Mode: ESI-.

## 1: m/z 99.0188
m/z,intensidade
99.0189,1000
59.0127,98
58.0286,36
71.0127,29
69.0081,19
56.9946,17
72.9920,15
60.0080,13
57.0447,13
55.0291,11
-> Neutral losses: CH2O to 69.0081, CO2 to 55.0291. Formula: undetermined. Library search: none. Observed at 24.9 min. Energy setting: 35.

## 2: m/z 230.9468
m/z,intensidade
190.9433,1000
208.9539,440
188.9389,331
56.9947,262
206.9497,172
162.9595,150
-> Reads as inorganic or metal-containing ion. The spectrum may be mixed. Observed at 24.6 min. Energy setting: 35.

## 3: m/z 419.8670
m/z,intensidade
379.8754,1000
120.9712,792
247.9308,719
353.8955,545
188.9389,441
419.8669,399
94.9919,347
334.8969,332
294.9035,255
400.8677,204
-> Reads as inorganic or metal-containing ion. Observed at 25.0 min. Energy setting: 35.

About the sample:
Mass spectrometer: Q Exactive
Preparation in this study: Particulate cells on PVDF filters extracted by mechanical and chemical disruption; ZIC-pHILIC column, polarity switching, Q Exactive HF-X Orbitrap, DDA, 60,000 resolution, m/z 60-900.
Method: HILIC negative mode DDA
Run type: pooled QC
Sample metadata: material: Marine particulate matter; chromatography: HILIC; SeQuant ZIC- pHILIC (150 x 2.1mm,5um)
Dataset: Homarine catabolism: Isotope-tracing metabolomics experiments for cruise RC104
